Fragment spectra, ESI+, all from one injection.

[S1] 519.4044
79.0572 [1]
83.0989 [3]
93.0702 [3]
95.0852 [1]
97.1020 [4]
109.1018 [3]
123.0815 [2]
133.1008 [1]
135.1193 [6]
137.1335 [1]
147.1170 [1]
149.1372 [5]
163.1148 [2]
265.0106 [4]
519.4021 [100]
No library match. Formula: undetermined. Small ions: 109.1018 C8H13+, 97.1020 C7H13+, 93.0702 C7H9+. Elutes at 520 s.

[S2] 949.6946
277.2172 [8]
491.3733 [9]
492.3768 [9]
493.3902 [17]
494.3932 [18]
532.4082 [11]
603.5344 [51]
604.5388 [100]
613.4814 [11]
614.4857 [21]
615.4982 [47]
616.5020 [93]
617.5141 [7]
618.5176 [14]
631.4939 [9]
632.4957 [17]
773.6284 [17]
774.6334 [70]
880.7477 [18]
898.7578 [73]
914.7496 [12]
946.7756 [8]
Tentative composition C57H98KO8+. This ion alone may not settle the call. Elutes at 529 s.

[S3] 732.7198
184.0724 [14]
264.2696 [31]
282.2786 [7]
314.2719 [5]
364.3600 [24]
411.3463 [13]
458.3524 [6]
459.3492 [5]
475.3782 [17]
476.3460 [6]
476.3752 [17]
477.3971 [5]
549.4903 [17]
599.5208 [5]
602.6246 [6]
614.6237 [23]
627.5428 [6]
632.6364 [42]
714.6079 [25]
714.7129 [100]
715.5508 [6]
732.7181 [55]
Likely the lipid Cer 48:2;O2 (C48H93NO3, [M+H]+). Elutes at 536 s.

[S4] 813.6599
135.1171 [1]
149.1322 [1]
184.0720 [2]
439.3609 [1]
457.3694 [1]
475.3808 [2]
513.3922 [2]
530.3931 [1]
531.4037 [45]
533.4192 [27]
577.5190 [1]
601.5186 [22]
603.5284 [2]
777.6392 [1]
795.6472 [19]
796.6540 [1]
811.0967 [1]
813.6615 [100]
Tentative composition C51H89O7+. This ion alone may not settle the call. Elutes at 540 s.

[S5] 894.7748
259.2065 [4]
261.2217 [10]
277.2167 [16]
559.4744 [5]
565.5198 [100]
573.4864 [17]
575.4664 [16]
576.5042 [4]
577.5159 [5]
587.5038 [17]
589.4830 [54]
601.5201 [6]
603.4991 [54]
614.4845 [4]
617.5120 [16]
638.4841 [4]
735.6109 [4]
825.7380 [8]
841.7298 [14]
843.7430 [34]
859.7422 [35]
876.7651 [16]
Tentative composition C54H104NO8+. This ion alone may not settle the call. Elutes at 558 s.

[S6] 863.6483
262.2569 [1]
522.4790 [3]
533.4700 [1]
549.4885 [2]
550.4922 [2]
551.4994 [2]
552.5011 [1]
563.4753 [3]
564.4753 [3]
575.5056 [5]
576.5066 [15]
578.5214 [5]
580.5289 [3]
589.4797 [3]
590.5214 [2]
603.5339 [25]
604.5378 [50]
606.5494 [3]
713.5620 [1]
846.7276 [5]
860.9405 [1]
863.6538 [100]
Tentative composition C53H92KO6+. Elutes at 586 s.

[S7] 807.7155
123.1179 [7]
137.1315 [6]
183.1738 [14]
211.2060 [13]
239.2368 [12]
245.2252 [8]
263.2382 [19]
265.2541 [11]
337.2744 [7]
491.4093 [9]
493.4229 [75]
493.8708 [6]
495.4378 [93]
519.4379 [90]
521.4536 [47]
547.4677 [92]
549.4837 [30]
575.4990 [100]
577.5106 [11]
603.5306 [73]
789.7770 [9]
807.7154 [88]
Tentative composition C49H95N2O6+. This ion alone may not settle the call. Elutes at 589 s.

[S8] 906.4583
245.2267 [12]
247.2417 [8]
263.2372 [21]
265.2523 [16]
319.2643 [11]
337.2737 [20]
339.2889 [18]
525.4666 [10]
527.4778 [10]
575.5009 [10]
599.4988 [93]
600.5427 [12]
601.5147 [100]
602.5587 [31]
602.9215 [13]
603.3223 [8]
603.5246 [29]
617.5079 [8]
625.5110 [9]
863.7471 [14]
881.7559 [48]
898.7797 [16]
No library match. Formula: undetermined. Elutes at 614 s.

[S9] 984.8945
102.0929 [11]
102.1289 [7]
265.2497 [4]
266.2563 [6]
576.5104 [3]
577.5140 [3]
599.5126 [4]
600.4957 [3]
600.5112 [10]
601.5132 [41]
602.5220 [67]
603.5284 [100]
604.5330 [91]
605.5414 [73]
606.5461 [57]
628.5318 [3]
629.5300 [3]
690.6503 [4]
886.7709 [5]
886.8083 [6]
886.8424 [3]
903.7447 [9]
The ion is C63H118NO6+. Class: Glycerolipids. Elutes at 627 s.

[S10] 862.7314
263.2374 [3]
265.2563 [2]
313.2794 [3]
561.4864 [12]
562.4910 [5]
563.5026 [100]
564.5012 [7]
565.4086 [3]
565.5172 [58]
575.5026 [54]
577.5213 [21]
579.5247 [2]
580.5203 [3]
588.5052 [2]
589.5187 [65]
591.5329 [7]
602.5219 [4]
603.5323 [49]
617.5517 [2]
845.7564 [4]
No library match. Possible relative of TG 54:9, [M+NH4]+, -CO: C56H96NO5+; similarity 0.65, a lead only. Formula: undetermined. Elutes at 676 s.

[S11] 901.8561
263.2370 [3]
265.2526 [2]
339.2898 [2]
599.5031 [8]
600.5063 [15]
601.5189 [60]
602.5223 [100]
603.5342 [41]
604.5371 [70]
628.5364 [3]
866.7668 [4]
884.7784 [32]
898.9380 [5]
Tentative composition C59H113O5+. This ion alone may not settle the call. Elutes at 687 s.

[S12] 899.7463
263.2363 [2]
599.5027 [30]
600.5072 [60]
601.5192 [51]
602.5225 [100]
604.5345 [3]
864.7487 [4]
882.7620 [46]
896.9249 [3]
Tentative composition C55H104KO6+. This ion alone may not settle the call. Elutes at 701 s.

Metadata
Organism listed for the study: Homo sapiens/Rattus norvegicus
Method: QTOF positive mode
Dataset: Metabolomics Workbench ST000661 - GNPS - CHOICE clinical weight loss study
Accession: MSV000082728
